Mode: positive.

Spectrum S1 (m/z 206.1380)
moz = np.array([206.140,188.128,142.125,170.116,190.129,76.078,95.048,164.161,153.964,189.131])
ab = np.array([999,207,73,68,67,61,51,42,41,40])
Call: Tentatively Dexpanthenol, CC(C)(CO)C(O)C(=O)NCCCO (C9H19NO4, [M+H]+). It comes off at 263 s.
Possible structures for C9H19NO4 [M+H]+ (probability): Dexpanthenol, CC(C)(CO)C(O)C(=O)NCCCO: 59% | not listed: 41%
Assigned peaks: 206.140 C9H20NO4+ precursor | 188.128 C9H18NO3+ loss of H2O | 170.116 C9H16NO2+ loss of 2 H2O | 95.048 C6H7O+

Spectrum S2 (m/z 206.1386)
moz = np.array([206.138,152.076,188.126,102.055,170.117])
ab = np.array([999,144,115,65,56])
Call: The ion is C9H20NO4+. It comes off at 272 s.
Assigned peaks: 206.138 C9H20NO4+ precursor | 188.126 C9H18NO3+ loss of H2O | 170.117 C9H16NO2+ loss of 2 H2O | 102.055 C4H8NO2+

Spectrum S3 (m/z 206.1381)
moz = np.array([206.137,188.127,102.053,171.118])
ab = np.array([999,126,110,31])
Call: C9H20NO4+; most likely C9H19NO4 as [M+H]+. No structure assigned. It comes off at 274 s.
Possible structures for C9H19NO4 [M+H]+ (probability): Dexpanthenol, CC(C)(CO)C(O)C(=O)NCCCO: 37% | not listed: 63%
Assigned peaks: 206.137 C9H20NO4+ precursor | 188.127 C9H18NO3+ loss of H2O | 102.053 C4H8NO2+

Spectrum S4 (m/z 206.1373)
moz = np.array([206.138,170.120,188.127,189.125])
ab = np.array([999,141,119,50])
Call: Tentative composition C9H20NO4+. It comes off at 280 s.

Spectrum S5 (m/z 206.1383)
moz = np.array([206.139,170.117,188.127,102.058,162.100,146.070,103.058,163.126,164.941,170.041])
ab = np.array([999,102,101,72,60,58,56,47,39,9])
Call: The ion is C9H20NO4+. This scan alone may not settle the call. It comes off at 280 s.

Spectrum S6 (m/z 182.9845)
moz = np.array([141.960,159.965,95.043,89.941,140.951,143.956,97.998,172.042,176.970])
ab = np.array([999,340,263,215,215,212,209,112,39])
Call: Likely inorganic or metal-containing ion. This scan alone may not settle the call. It comes off at 280 s.

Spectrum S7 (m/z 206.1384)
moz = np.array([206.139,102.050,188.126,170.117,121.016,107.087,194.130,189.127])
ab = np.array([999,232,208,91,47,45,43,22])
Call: The ion is C9H20NO4+. This scan alone may not settle the call. It comes off at 282 s.

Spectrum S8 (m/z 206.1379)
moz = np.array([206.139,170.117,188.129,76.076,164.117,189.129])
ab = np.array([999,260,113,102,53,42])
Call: Tentatively Dexpanthenol, CC(C)(CO)C(O)C(=O)NCCCO (C9H19NO4, [M+H]+). It comes off at 283 s.
Possible structures for C9H19NO4 [M+H]+ (probability): Dexpanthenol, CC(C)(CO)C(O)C(=O)NCCCO: 65% | CC(O)CNC(=O)C(O)C(C)(C)CO (in silico): 6% | not listed: 29%
Assigned peaks: 206.139 C9H20NO4+ precursor | 188.129 C9H18NO3+ loss of H2O | 170.117 C9H16NO2+ loss of 2 H2O | 76.076 C3H10NO+

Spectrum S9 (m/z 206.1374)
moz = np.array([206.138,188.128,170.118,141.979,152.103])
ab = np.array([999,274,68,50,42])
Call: C9H20NO4+; most likely C9H19NO4 as [M+H]+. No structure assigned. It comes off at 286 s.
Assigned peaks: 206.138 C9H20NO4+ precursor | 188.128 C9H18NO3+ loss of H2O | 170.118 C9H16NO2+ loss of 2 H2O

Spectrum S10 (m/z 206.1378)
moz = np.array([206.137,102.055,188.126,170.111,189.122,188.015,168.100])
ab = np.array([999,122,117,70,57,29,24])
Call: C9H20NO4+; most likely C9H19NO4 as [M+H]+. No structure assigned. This scan alone may not settle the call. It comes off at 288 s.
Possible structures for C9H19NO4 [M+H]+ (probability): Dexpanthenol, CC(C)(CO)C(O)C(=O)NCCCO: 44% | not listed: 56%
Assigned peaks: 206.137 C9H20NO4+ precursor | 188.126 C9H18NO3+ loss of H2O | 102.055 C4H8NO2+

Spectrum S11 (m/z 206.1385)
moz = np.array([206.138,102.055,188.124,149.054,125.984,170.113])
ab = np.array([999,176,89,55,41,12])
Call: C9H20NO4+; most likely C9H19NO4 as [M+H]+. No structure assigned. It comes off at 290 s.

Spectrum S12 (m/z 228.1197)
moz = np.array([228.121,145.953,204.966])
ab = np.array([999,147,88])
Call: The ion is C9H19NNaO4+. This ion alone may not settle the call. It comes off at 291 s.

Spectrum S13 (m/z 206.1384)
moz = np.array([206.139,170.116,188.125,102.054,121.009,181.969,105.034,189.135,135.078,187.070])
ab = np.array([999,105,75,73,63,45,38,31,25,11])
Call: Tentatively Dexpanthenol, CC(C)(CO)C(O)C(=O)NCCCO (C9H19NO4, [M+H]+). It comes off at 292 s.
Possible structures for C9H19NO4 [M+H]+ (probability): Dexpanthenol, CC(C)(CO)C(O)C(=O)NCCCO: 61% | CCC(O)C(C)(O)C(O)C(C)C(N)=O (in silico): 3% | not listed: 36%
Assigned peaks: 206.139 C9H20NO4+ precursor | 170.116 C9H16NO2+ loss of 2 H2O | 105.034 C7H5O+ | 102.054 C4H8NO2+

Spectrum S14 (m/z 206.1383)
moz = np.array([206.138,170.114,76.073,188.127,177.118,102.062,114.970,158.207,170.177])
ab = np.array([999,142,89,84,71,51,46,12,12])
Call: The ion is C9H20NO4+. This scan alone may not settle the call. It comes off at 296 s.

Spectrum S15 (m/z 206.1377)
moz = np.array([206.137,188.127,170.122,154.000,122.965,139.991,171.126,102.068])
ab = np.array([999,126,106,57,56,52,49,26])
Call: Tentatively Dexpanthenol, CC(C)(CO)C(O)C(=O)NCCCO (C9H19NO4, [M+H]+). It comes off at 297 s.

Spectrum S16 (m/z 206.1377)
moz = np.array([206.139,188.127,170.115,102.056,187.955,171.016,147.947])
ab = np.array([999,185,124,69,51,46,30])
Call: Tentatively Dexpanthenol, CC(C)(CO)C(O)C(=O)NCCCO (C9H19NO4, [M+H]+). This scan alone may not settle the call. It comes off at 298 s.
Possible structures for C9H19NO4 [M+H]+ (probability): Dexpanthenol, CC(C)(CO)C(O)C(=O)NCCCO: 70% | CC(O)CNC(=O)C(O)C(C)(C)CO (in silico): 4% | not listed: 26%
Assigned peaks: 206.139 C9H20NO4+ precursor | 188.127 C9H18NO3+ loss of H2O | 102.056 C4H8NO2+

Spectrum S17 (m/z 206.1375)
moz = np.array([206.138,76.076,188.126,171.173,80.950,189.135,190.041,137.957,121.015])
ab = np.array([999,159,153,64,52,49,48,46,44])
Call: The ion is C9H20NO4+. This scan alone may not settle the call. It comes off at 299 s.

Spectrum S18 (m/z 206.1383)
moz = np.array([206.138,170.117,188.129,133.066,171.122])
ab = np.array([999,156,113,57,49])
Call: C9H20NO4+; most likely C9H19NO4 as [M+H]+. No structure assigned. It comes off at 306 s.
Possible structures for C9H19NO4 [M+H]+ (probability): Dexpanthenol, CC(C)(CO)C(O)C(=O)NCCCO: 38% | 2-(hydroxymethyl)-6-propylpiperidine-3,4,5-triol, CCCC1NC(CO)C(O)C(O)C1O: 9% | CCCC(O)C1NC(CO)C(O)C1O: 7% | not listed: 46%
Assigned peaks: 206.138 C9H20NO4+ precursor | 188.129 C9H18NO3+ loss of H2O | 170.117 C9H16NO2+ loss of 2 H2O

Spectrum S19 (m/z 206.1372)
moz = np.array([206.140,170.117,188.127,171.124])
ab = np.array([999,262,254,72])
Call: C9H20NO4+; most likely C9H19NO4 as [M+H]+. No structure assigned. It comes off at 315 s.
Possible structures for C9H19NO4 [M+H]+ (probability): Dexpanthenol, CC(C)(CO)C(O)C(=O)NCCCO: 37% | 2-propylazepane-3,4,5,6-tetrol, CCCC1NCC(O)C(O)C(O)C1O: 6% | CCCC(O)C1NC(CO)C(O)C1O: 6% | not listed: 51%
Assigned peaks: 206.140 C9H20NO4+ precursor | 188.127 C9H18NO3+ loss of H2O | 170.117 C9H16NO2+ loss of 2 H2O

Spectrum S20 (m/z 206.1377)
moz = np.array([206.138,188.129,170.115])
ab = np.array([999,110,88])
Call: Tentative composition C9H20NO4+. It comes off at 316 s.
Possible structures for C9H19NO4 [M+H]+ (probability): CCCC(O)C1NC(CO)C(O)C1O: 13% | Dexpanthenol, CC(C)(CO)C(O)C(=O)NCCCO: 9% | CC(NCCCCCC(=O)O)C(O)O: 8% | 2-(hydroxymethyl)-6-propylpiperidine-3,4,5-triol, CCCC1NC(CO)C(O)C(O)C1O: 6% | 2-propylazepane-3,4,5,6-tetrol, CCCC1NCC(O)C(O)C(O)C1O: 3% | not listed: 61%
Assigned peaks: 206.138 C9H20NO4+ precursor | 188.129 C9H18NO3+ loss of H2O

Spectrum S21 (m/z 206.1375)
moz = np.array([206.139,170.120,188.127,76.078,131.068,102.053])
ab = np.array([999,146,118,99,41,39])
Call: Tentatively Dexpanthenol, CC(C)(CO)C(O)C(=O)NCCCO (C9H19NO4, [M+H]+). It comes off at 317 s.

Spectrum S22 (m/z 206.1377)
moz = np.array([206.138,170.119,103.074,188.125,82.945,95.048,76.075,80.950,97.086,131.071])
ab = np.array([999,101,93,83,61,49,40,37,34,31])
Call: Tentatively Dexpanthenol, CC(C)(CO)C(O)C(=O)NCCCO (C9H19NO4, [M+H]+). It comes off at 325 s.
Possible structures for C9H19NO4 [M+H]+ (probability): Dexpanthenol, CC(C)(CO)C(O)C(=O)NCCCO: 61% | not listed: 39%
Assigned peaks: 206.138 C9H20NO4+ precursor | 170.119 C9H16NO2+ loss of 2 H2O | 131.071 C6H11O3+ loss of C3H9NO | 103.074 C5H11O2+ | 95.048 C6H7O+ | 76.075 C3H10NO+

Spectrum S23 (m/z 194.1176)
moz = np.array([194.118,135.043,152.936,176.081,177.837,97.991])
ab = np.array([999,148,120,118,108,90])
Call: Tentative composition C11H16NO2+. It comes off at 326 s.

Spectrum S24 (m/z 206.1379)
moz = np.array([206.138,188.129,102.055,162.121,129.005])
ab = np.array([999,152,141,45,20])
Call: C9H20NO4+; most likely C9H19NO4 as [M+H]+. No structure assigned. It comes off at 327 s.
Possible structures for C9H19NO4 [M+H]+ (probability): Dexpanthenol, CC(C)(CO)C(O)C(=O)NCCCO: 37% | not listed: 63%
Assigned peaks: 206.138 C9H20NO4+ precursor | 188.129 C9H18NO3+ loss of H2O | 102.055 C4H8NO2+

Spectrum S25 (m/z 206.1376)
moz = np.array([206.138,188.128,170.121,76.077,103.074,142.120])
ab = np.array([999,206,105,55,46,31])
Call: Tentatively Dexpanthenol, CC(C)(CO)C(O)C(=O)NCCCO (C9H19NO4, [M+H]+). It comes off at 328 s.
Possible structures for C9H19NO4 [M+H]+ (probability): Dexpanthenol, CC(C)(CO)C(O)C(=O)NCCCO: 63% | not listed: 37%
Assigned peaks: 206.138 C9H20NO4+ precursor | 188.128 C9H18NO3+ loss of H2O | 103.074 C5H11O2+ | 76.077 C3H10NO+

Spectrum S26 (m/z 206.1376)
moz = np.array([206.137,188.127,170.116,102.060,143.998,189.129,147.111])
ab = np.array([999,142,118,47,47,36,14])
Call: Tentatively Dexpanthenol, CC(C)(CO)C(O)C(=O)NCCCO (C9H19NO4, [M+H]+). This scan alone may not settle the call. It comes off at 329 s.
Possible structures for C9H19NO4 [M+H]+ (probability): Dexpanthenol, CC(C)(CO)C(O)C(=O)NCCCO: 53% | 2,4-dihydroxy-N-(3-hydroxypropyl)-2,3-dimethylbutanamide, CC(CO)C(C)(O)C(=O)NCCCO: 6% | 4,4-dihydroxy-N-(3-hydroxypropyl)-3,3-dimethylbutanamide, CC(C)(CC(=O)NCCCO)C(O)O: 5% | not listed: 36%
Assigned peaks: 206.137 C9H20NO4+ precursor | 188.127 C9H18NO3+ loss of H2O | 170.116 C9H16NO2+ loss of 2 H2O

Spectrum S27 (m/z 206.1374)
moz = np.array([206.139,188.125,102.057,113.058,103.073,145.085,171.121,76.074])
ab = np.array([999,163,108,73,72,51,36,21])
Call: The ion is C9H20NO4+. It comes off at 335 s.
Assigned peaks: 206.139 C9H20NO4+ precursor | 145.085 C7H13O3+ loss of C2H7NO | 113.058 C6H9O2+ loss of C3H11NO2 | 103.073 C5H11O2+ | 102.057 C4H8NO2+

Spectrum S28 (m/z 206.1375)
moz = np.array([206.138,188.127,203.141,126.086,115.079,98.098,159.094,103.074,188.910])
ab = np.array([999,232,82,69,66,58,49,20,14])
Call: C9H20NO4+; most likely C9H19NO4 as [M+H]+. No structure assigned. It comes off at 339 s.
Assigned peaks: 206.138 C9H20NO4+ precursor | 188.127 C9H18NO3+ loss of H2O | 103.074 C5H11O2+ | 98.098 C6H12N+

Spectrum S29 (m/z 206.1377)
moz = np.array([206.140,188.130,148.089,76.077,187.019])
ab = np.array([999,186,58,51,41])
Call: Tentatively Dexpanthenol, CC(C)(CO)C(O)C(=O)NCCCO (C9H19NO4, [M+H]+). It comes off at 352 s.
Possible structures for C9H19NO4 [M+H]+ (probability): Dexpanthenol, CC(C)(CO)C(O)C(=O)NCCCO: 60% | 2-(hydroxymethyl)-6-propylpiperidine-3,4,5-triol, CCCC1NC(CO)C(O)C(O)C1O: 5% | not listed: 35%
Assigned peaks: 206.140 C9H20NO4+ precursor | 188.130 C9H18NO3+ loss of H2O | 76.077 C3H10NO+

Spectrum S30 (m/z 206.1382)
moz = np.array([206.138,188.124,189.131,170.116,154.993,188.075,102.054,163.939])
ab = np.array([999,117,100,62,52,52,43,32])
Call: Tentative composition C9H20NO4+. This scan alone may not settle the call. It comes off at 356 s.

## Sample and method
Acquired on: maXis
Study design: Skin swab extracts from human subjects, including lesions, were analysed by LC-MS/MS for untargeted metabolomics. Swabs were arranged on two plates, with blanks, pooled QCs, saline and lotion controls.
Run details: run type: blank
Project: skin swabs
Keywords: skin swabs, lesions
Accession: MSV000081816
